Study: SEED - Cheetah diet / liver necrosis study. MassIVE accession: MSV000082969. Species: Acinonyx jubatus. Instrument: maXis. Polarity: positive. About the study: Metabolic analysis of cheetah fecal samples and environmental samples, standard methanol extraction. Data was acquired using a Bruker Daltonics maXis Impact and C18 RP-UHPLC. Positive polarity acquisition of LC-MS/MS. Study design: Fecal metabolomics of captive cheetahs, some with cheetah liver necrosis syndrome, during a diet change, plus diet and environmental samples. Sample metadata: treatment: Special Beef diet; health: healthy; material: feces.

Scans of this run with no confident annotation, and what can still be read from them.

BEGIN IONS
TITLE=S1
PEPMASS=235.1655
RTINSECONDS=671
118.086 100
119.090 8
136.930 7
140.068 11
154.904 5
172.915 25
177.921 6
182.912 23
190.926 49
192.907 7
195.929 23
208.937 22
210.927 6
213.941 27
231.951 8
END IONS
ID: Ion formula C10H23N2O4+; adduct and structure open. Much of the strong signal is not assigned to this ion.

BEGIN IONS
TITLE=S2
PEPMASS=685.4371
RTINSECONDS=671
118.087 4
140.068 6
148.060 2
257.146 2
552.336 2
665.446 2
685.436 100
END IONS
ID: Ion formula probably C42H63NaO4P+. Another ion of the same compound would help confirm this.

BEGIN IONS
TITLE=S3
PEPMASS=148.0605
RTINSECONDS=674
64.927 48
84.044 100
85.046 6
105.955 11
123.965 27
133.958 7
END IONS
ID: Losses from the precursor: CH2O2 + H2O to 84.044. Tentatively glutamic acid, NC(CCC(=O)O)C(=O)O or a related isomer (C5H9NO4, [M+H]+). Likely class: Carboxylic acids and derivatives. (p = 0.69).
Ranked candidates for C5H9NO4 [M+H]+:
- glutamic acid, NC(CCC(=O)O)C(=O)O: 0.46
- other: 0.54

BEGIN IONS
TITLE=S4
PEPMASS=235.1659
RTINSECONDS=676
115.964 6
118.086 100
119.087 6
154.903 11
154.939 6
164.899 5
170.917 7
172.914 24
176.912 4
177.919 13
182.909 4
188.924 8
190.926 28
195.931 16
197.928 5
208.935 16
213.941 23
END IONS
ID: Ion formula C10H23N2O4+; adduct and structure open. Much of the strong signal is not assigned to this ion.

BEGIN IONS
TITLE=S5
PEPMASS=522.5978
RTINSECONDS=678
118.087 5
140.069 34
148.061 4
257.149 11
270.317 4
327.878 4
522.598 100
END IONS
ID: Ion formula probably C36H76N+. A better scan would help confirm this.

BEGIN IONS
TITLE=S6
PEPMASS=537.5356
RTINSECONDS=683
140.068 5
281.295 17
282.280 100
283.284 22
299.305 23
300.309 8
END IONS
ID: Main product ions: 299.305 C18H39N2O+, 282.280 C18H36NO+, 281.295 C18H37N2+. Tentatively N-[2-(hexadecanoylamino)ethyl]hexadecanamide, CCCCCCCCCCCCCCCC(=O)NCCNC(=O)CCCCCCCCCCCCCCC or a related isomer (C34H68N2O2, [M+H]+). (p = 0.65).
Ranked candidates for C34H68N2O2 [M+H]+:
- N-[2-(hexadecanoylamino)ethyl]hexadecanamide, CCCCCCCCCCCCCCCC(=O)NCCNC(=O)CCCCCCCCCCCCCCC: 0.65
- other: 0.35

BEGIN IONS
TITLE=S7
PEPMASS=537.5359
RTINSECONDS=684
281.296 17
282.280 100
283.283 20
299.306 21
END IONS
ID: Assigned ions: 299.306 C18H39N2O+, 282.280 C18H36NO+. Tentatively N-[2-(hexadecanoylamino)ethyl]hexadecanamide, CCCCCCCCCCCCCCCC(=O)NCCNC(=O)CCCCCCCCCCCCCCC or a related isomer (C34H68N2O2, [M+H]+). (p = 0.68).
Ranked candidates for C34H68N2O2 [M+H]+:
- N-[2-(hexadecanoylamino)ethyl]hexadecanamide, CCCCCCCCCCCCCCCC(=O)NCCNC(=O)CCCCCCCCCCCCCCC: 0.68
- other: 0.32

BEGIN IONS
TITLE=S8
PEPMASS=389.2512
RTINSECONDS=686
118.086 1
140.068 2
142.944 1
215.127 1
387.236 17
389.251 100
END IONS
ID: No formula scored well. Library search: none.

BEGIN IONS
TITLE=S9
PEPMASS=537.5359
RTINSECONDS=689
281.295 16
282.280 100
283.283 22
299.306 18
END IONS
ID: Main product ions: 299.306 C18H39N2O+, 282.280 C18H36NO+, 281.295 C18H37N2+. Tentatively N-[2-(hexadecanoylamino)ethyl]hexadecanamide, CCCCCCCCCCCCCCCC(=O)NCCNC(=O)CCCCCCCCCCCCCCC or a related isomer (C34H68N2O2, [M+H]+). (p = 0.68).
Ranked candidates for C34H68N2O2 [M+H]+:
- N-[2-(hexadecanoylamino)ethyl]hexadecanamide, CCCCCCCCCCCCCCCC(=O)NCCNC(=O)CCCCCCCCCCCCCCC: 0.68
- other: 0.32

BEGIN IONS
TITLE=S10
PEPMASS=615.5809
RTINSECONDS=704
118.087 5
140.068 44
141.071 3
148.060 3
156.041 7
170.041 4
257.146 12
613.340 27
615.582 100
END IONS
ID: Likely CCCCCCCCCCCCCCCCCC(=O)NCCNC(=O)CCCCCCCCCCCCCCCCC or a close isomer (C38H76N2O2, [M+Na]+). Another ion of the same compound would help confirm this. (p = 0.71)

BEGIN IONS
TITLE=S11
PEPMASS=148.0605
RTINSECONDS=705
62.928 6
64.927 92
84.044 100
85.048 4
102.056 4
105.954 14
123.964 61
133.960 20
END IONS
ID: Losses from the precursor: CH2O2 + H2O to 84.044. Ion formula probably C5H10NO4+. This spectrum alone may not be enough to confirm it. Much of the strong signal is not assigned to this ion.

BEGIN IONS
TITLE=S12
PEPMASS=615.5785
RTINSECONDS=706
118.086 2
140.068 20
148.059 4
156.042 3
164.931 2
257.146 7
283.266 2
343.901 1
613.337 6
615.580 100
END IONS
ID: Tentatively CCCCCCCCCCCCCCCCCC(=O)NCCNC(=O)CCCCCCCCCCCCCCCCC or a related isomer (C38H76N2O2, [M+Na]+). Another ion of the same compound would help confirm this. (p = 0.69)

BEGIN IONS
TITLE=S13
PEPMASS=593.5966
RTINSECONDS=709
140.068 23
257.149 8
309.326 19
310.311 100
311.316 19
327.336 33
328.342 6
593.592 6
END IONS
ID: Likely CCCCCCCCCCCCCCCCCC(=O)NCCNC(=O)CCCCCCCCCCCCCCCCC or a close isomer (C38H76N2O2, [M+H]+). (p = 0.74).
Ranked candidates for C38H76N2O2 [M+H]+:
- CCCCCCCCCCCCCCCCCC(=O)NCCNC(=O)CCCCCCCCCCCCCCCCC: 0.74
- other: 0.26

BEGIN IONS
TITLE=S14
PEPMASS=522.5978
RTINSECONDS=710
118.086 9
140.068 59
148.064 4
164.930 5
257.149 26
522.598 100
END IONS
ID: Ion formula probably C36H76N+. A better scan would help confirm this.

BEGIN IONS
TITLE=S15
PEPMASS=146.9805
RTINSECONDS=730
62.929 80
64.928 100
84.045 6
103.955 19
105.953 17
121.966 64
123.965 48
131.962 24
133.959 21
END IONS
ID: Likely inorganic or metal-containing ion. (p = 0.80)

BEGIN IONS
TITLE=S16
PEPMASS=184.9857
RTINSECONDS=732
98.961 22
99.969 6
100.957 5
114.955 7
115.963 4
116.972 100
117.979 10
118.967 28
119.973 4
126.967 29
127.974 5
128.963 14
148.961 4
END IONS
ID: Likely inorganic or metal-containing ion. (p = 0.80)

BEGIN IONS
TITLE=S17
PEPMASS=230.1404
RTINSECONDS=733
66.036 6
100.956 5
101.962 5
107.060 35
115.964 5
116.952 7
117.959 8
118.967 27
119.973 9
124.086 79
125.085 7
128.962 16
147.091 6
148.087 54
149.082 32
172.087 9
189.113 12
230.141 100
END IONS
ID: Ion formula probably C12H16N5+. A better scan would help confirm this. (p = 0.81)

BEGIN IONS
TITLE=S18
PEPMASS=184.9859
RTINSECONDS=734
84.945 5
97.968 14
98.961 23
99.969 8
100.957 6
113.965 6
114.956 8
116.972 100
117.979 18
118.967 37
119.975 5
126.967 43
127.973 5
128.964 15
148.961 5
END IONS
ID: Likely inorganic or metal-containing ion. (p = 0.80)

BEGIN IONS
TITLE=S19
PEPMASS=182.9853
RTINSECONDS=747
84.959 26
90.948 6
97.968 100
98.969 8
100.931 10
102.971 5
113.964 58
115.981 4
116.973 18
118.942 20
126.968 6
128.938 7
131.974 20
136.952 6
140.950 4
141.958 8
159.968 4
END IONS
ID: Likely inorganic or metal-containing ion. (p = 0.80)
